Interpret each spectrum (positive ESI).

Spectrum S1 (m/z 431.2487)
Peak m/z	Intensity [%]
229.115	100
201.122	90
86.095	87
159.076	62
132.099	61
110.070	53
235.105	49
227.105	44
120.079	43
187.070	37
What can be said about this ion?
Likely formula C19H34N4O7 ([M+H]+, ion C19H35N4O7+). A better scan would help confirm this. Elutes at 178 s.
Annotated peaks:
- 86.095 C5H12N+
- 110.070 C5H8N3+
- 159.076 C6H11N2O3+
- 187.070 C7H11N2O4+
- 201.122 C9H17N2O3+
- 227.105 C15H15O2+
- 229.115 C10H17N2O4+
- 235.105 C12H15N2O3+

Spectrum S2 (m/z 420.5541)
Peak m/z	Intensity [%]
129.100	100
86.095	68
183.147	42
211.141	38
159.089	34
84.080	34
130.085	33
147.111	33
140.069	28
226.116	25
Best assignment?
Small ions: 147.111 C6H15N2O2+, 86.095 C5H12N+, 84.080 C5H10N+. Elutes at 179 s.

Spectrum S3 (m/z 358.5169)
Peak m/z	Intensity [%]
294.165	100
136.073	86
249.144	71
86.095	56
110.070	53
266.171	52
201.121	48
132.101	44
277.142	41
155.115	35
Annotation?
Small ions: 86.095 C5H12N+. Elutes at 180 s.

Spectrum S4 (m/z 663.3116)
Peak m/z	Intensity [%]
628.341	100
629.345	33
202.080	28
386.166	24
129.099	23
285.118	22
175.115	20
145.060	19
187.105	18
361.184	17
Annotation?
Ion formula probably C31H47N6O8S+. The call may need more than this one scan. Elutes at 181 s.
Annotated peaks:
- 145.060 C5H9N2O3+
- 187.105 C8H15N2O3+
- 202.080 C7H12N3O4+

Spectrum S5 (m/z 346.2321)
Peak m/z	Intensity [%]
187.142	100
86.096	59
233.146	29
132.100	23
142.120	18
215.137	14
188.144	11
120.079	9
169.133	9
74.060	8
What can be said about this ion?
Tentatively Thr-Leu-Ile, CCC(C)C(NC(=O)C(CC(C)C)NC(=O)C(N)C(C)O)C(=O)O or a related isomer (C16H31N3O5, [M+H]+). Elutes at 183 s.
Annotated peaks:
- 74.060 C3H8NO+
- 86.096 C5H12N+
- 132.100 C6H14NO2+
- 142.120 C8H16NO+
- 187.142 C9H19N2O2+
- 215.137 C10H19N2O3+
- 233.146 C10H21N2O4+

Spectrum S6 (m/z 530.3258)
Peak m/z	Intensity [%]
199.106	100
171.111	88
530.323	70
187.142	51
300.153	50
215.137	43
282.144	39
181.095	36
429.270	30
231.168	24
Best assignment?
Ion formula probably C23H44N7O7+. A better scan would help confirm this. Elutes at 185 s.
Annotated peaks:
- 171.111 C8H15N2O2+
- 181.095 C9H13N2O2+
- 187.142 C9H19N2O2+
- 199.106 C9H15N2O3+
- 215.137 C10H19N2O3+
- 231.168 C11H23N2O3+
- 300.153 C13H22N3O5+
- 429.270 C20H37N4O6+
- 530.323 C23H44N7O7+ precursor

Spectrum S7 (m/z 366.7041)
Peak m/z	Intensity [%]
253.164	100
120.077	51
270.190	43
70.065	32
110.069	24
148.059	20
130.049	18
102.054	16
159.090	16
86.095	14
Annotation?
Small ions: 130.049 C5H8NO3+, 102.054 C4H8NO2+, 86.095 C5H12N+, 70.065 C4H8N+. Elutes at 185 s.

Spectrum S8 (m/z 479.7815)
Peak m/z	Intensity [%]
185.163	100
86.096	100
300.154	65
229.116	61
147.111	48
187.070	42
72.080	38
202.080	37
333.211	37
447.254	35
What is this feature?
Small ions: 147.111 C6H15N2O2+, 86.096 C5H12N+, 72.080 C4H10N+. Elutes at 186 s.

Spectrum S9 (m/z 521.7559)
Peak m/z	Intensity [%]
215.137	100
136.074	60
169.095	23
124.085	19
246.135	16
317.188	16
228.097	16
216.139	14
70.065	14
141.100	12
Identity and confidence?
Small ions: 70.065 C4H8N+. Elutes at 186 s.

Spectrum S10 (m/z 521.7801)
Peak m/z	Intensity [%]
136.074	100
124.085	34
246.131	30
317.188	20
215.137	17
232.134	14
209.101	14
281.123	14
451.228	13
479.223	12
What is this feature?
Unknown. Elutes at 188 s.

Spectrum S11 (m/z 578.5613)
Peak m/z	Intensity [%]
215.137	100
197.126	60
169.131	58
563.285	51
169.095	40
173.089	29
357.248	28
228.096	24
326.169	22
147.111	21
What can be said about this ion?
Small ions: 147.111 C6H15N2O2+. Elutes at 188 s.

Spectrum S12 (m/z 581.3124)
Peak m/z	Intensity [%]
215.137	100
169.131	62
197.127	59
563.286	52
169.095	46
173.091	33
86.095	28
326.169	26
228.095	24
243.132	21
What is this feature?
Small ions: 86.095 C5H12N+. Elutes at 189 s.

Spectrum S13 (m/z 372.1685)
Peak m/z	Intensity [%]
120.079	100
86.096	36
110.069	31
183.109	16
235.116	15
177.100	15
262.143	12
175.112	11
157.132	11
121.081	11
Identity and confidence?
Small ions: 86.096 C5H12N+. Elutes at 190 s.

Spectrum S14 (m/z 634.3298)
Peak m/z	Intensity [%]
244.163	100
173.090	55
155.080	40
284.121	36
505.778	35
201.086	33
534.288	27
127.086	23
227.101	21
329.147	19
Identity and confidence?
Not annotated. Elutes at 191 s.

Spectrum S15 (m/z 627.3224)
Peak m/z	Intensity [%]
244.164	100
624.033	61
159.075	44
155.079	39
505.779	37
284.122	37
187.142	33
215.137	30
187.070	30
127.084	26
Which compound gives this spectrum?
No confident match or formula. Elutes at 191 s.

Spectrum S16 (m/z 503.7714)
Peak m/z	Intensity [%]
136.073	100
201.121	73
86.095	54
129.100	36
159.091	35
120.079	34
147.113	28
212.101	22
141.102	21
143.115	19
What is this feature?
Small ions: 141.102 C7H13N2O+, 86.095 C5H12N+. Elutes at 192 s.

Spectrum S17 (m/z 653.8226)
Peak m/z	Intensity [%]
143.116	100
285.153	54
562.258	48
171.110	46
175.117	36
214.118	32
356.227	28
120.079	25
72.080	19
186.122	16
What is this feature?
Small ions: 72.080 C4H10N+. Elutes at 192 s.

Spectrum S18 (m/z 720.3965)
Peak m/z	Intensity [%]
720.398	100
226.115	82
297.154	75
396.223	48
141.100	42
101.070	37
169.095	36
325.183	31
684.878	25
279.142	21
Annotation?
Small ions: 101.070 C4H9N2O+. Elutes at 193 s.

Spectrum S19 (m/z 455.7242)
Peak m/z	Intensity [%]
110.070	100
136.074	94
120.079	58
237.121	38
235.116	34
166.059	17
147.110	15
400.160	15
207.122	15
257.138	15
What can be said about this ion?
Small ions: 147.110 C6H15N2O2+. Elutes at 194 s.

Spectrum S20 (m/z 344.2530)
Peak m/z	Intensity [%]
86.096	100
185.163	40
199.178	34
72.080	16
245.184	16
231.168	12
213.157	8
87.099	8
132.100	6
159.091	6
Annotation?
Tentatively Val-Leu-Ile, CCC(C)C(NC(=O)C(CC(C)C)NC(=O)C(N)C(C)C)C(=O)O or a related isomer (C17H33N3O4, [M+H]+). Elutes at 195 s.
Annotated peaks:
- 72.080 C4H10N+
- 86.096 C5H12N+
- 132.100 C6H14NO2+
- 159.091 C10H11N2+
- 185.163 C10H21N2O+
- 199.178 C11H23N2O+
- 213.157 C11H21N2O2+
- 231.168 C11H23N2O3+
- 245.184 C12H25N2O3+

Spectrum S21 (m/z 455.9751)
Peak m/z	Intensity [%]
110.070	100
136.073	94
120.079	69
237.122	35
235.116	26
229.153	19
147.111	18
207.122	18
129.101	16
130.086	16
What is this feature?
Small ions: 130.086 C6H12NO2+. Elutes at 196 s.

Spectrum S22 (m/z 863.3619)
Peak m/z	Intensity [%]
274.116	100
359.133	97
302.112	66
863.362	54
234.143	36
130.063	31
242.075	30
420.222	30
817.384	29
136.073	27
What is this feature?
Unknown. Elutes at 196 s.

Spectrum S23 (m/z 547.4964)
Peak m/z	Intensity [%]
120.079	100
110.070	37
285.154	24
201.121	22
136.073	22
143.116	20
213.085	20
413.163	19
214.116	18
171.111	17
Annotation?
Not annotated. Elutes at 196 s.

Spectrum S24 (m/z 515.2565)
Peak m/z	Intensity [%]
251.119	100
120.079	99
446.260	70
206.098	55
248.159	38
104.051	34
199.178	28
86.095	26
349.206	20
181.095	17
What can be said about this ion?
Small ions: 86.095 C5H12N+. Elutes at 197 s.

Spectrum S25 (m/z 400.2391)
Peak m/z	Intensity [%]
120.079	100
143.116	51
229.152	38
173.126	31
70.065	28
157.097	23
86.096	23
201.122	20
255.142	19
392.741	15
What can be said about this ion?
Small ions: 86.096 C5H12N+, 70.065 C4H8N+. Elutes at 197 s.

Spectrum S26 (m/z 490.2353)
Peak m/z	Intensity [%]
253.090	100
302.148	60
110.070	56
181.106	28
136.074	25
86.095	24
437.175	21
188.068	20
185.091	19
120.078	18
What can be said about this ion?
Small ions: 86.095 C5H12N+. Elutes at 198 s.

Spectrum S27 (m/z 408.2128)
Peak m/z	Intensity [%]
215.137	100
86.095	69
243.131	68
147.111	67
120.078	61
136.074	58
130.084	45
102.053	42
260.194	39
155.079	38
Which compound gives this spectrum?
Likely formula C20H29N3O6 ([M+H]+, ion C20H30N3O6+). Elutes at 200 s.
Candidates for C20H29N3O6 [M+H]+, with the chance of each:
- Glu-Ile-Phe, CCC(C)C(NC(=O)C(N)CCC(=O)O)C(=O)NC(Cc1ccccc1)C(=O)O 15%
- Glu-Leu-Phe, CC(C)CC(NC(=O)C(N)CCC(=O)O)C(=O)NC(Cc1ccccc1)C(=O)O 12%
- none of these 73%
Annotated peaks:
- 86.095 C5H12N+
- 102.053 C4H8NO2+
- 130.084 C6H12NO2+
- 136.074 C8H10NO+
- 147.111 C6H15N2O2+
- 155.079 C7H11N2O2+
- 215.137 C10H19N2O3+
- 243.131 C11H19N2O4+
- 260.194 C12H26N3O3+

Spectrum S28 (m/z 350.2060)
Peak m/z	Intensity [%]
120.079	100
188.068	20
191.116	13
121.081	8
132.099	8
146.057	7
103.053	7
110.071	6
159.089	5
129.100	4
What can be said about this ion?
Tentatively Ala-Phe-Leu, CC(C)CC(NC(=O)C(Cc1ccccc1)NC(=O)C(C)N)C(=O)O or a related isomer (C18H27N3O4, [M+H]+). Elutes at 200 s.
Candidates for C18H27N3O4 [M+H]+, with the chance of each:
- Ala-Phe-Leu, CC(C)CC(NC(=O)C(Cc1ccccc1)NC(=O)C(C)N)C(=O)O 6%
- Ala-Phe-Ile, CCC(C)C(NC(=O)C(Cc1ccccc1)NC(=O)C(C)N)C(=O)O 4%
- none of these 90%
Annotated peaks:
- 103.053 C8H7+
- 110.071 C5H8N3+
- 146.057 C9H8NO+
- 188.068 C11H10NO2+
- 191.116 C11H15N2O+

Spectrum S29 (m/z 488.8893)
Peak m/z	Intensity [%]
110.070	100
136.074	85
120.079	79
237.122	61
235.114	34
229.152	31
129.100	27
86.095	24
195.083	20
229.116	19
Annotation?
Small ions: 86.095 C5H12N+. Elutes at 201 s.

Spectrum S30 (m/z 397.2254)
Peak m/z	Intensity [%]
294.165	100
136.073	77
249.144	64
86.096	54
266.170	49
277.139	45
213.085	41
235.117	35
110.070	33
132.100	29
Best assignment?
Small ions: 86.096 C5H12N+. Elutes at 201 s.

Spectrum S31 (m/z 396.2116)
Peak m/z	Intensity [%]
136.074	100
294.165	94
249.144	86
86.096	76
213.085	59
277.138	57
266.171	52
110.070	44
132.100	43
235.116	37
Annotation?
Ion formula probably C19H30N3O6+. Elutes at 202 s.
Annotated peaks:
- 86.096 C5H12N+
- 110.070 C5H8N3+
- 132.100 C6H14NO2+
- 136.074 C8H10NO+
- 213.085 C9H13N2O4+
- 235.116 C10H19O6+

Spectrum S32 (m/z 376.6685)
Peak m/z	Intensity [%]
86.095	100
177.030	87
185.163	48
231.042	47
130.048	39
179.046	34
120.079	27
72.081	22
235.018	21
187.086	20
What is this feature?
Small ions: 86.095 C5H12N+, 72.081 C4H10N+. Elutes at 202 s.

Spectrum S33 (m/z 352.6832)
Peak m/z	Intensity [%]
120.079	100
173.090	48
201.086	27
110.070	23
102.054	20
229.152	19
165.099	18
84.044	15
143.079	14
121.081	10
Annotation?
Small ions: 102.054 C4H8NO2+, 84.044 C4H6NO+. Elutes at 204 s.

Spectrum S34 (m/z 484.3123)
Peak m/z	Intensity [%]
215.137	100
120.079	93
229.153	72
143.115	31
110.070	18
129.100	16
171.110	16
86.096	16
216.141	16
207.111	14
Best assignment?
Likely formula C23H41N5O6 ([M+H]+, ion C23H42N5O6+). Class: Polypeptides. A better scan would help confirm this. Elutes at 205 s.
Annotated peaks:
- 86.096 C5H12N+
- 110.070 C5H8N3+
- 171.110 C8H15N2O2+
- 207.111 C11H15N2O2+
- 215.137 C10H19N2O3+
- 229.153 C11H21N2O3+

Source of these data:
Organism: Mus musculus
MS platform: impact
Method: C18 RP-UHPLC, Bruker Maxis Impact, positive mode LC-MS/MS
